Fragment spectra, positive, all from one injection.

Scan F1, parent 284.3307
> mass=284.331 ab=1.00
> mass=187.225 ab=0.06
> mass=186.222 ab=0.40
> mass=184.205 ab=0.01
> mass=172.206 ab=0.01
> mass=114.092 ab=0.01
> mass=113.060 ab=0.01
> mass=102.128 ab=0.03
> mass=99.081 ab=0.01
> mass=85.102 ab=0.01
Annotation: Best ion formula, uncertain: C19H42N+. Confidence 0.77. RT 5.7 min.

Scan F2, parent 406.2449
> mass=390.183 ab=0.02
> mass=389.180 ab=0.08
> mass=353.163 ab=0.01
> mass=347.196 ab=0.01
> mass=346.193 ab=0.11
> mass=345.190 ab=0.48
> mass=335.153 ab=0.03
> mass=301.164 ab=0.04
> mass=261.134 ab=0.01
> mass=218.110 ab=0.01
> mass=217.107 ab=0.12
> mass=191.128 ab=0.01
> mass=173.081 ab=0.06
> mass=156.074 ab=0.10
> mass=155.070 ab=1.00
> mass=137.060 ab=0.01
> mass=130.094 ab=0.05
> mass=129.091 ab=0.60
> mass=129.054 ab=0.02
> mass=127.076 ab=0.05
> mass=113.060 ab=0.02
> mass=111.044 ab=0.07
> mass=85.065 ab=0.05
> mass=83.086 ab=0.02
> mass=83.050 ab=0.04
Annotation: Formula candidates: C19H36NO8+ (76% of fragment height). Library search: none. RT 5.7 min.

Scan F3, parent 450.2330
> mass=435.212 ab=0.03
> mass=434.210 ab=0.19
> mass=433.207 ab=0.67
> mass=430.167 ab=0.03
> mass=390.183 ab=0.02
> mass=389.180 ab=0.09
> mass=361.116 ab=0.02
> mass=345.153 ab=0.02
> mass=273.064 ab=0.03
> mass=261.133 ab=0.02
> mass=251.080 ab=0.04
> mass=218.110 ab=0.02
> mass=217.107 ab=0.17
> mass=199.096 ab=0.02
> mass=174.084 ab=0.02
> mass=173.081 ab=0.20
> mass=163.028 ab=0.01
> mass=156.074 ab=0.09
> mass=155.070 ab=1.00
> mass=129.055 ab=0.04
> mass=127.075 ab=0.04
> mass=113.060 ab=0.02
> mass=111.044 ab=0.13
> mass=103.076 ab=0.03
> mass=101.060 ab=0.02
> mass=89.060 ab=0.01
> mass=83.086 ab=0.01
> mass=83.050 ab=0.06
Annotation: Precursor loses NH3 to 433.207. Likely 1,4,7,14,17,20-hexaoxacyclohexacosane-8,13,21,26-tetrone, O=C1CCCCC(=O)OCCOCCOC(=O)CCCCC(=O)OCCOCCO1 (C20H32O10, [M+NH4]+). Confidence 0.74. RT 5.8 min.
Ranked candidates for C20H32O10 [M+NH4]+: 1,4,7,14,17,20-hexaoxacyclohexacosane-8,13,21,26-tetrone, O=C1CCCCC(=O)OCCOCCOC(=O)CCCCC(=O)OCCOCCO1, p=0.74; something else, p=0.26

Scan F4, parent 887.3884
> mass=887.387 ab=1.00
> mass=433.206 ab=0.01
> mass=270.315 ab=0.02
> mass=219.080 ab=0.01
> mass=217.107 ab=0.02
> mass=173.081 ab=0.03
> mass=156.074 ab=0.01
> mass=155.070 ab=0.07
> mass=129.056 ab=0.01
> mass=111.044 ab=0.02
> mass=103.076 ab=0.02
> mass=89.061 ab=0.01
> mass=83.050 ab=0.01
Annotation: Likely formula C40H64O20 ([M+Na]+, ion C40H64NaO20+). This ion alone may not settle the call. Confidence 0.84. RT 5.8 min.

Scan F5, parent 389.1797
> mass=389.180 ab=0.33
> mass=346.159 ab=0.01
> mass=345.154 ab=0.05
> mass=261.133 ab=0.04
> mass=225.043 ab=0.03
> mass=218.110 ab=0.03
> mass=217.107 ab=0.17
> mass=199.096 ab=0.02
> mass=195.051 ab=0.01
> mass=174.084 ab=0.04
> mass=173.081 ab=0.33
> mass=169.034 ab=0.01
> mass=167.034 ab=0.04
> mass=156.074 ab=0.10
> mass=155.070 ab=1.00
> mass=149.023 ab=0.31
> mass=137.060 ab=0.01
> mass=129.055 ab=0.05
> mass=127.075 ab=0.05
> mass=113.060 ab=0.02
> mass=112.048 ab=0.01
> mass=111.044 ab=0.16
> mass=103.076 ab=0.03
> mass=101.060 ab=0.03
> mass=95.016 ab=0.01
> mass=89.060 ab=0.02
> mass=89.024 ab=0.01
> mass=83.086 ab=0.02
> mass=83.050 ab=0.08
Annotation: [M+H]+ of C18H28O9; best candidate, uncertain: 1,4,7,14,17-pentaoxacyclotricosane-8,13,18,23-tetrone, O=C1CCCCC(=O)OCCOC(=O)CCCCC(=O)OCCOCCO1. Confidence 0.65. RT 5.9 min.
Ranked candidates for C18H28O9 [M+H]+: 1,4,7,14,17-pentaoxacyclotricosane-8,13,18,23-tetrone, O=C1CCCCC(=O)OCCOC(=O)CCCCC(=O)OCCOCCO1, p=0.65; something else, p=0.35

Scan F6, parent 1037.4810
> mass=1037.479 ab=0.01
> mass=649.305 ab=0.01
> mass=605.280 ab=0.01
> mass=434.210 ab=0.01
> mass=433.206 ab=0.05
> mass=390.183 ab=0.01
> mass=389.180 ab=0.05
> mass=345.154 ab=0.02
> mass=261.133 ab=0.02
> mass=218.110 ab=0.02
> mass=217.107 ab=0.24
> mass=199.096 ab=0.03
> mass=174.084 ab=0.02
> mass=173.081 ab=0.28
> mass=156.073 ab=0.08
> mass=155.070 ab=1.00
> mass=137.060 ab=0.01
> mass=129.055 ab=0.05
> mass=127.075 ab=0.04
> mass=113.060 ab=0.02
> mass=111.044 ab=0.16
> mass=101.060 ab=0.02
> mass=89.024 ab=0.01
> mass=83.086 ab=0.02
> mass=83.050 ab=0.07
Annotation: Best ion formula, uncertain: C48H77O24+. Confidence 0.85. RT 5.9 min.

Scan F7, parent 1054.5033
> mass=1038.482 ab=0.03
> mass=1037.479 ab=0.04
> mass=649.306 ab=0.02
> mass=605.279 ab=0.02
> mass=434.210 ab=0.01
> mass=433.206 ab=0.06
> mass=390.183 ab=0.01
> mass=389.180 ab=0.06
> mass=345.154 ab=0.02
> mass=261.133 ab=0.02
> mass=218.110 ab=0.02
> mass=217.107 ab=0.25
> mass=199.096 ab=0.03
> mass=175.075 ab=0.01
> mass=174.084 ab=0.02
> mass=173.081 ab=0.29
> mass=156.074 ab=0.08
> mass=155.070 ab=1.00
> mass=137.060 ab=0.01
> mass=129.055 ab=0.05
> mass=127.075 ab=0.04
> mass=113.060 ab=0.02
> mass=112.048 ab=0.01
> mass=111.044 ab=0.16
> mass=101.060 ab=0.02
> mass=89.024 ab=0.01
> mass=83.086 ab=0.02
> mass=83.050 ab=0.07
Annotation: Best ion formula, uncertain: C48H80NO24+. Confidence 0.69. RT 5.9 min.

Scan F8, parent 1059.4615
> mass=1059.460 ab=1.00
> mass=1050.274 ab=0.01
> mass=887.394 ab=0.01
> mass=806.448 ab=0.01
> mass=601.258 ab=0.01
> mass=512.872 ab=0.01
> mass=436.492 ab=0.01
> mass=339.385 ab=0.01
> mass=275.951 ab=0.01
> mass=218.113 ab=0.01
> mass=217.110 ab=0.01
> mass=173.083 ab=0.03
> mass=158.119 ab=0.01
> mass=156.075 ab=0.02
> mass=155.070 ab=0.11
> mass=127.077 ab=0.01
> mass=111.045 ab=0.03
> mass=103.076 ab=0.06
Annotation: Likely formula C48H76O24 ([M+Na]+, ion C48H76NaO24+). This ion alone may not settle the call. Confidence 0.72. RT 5.9 min.

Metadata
Organism or sample type: Homo sapiens
Mass spectrometer: Q Exactive
Preparation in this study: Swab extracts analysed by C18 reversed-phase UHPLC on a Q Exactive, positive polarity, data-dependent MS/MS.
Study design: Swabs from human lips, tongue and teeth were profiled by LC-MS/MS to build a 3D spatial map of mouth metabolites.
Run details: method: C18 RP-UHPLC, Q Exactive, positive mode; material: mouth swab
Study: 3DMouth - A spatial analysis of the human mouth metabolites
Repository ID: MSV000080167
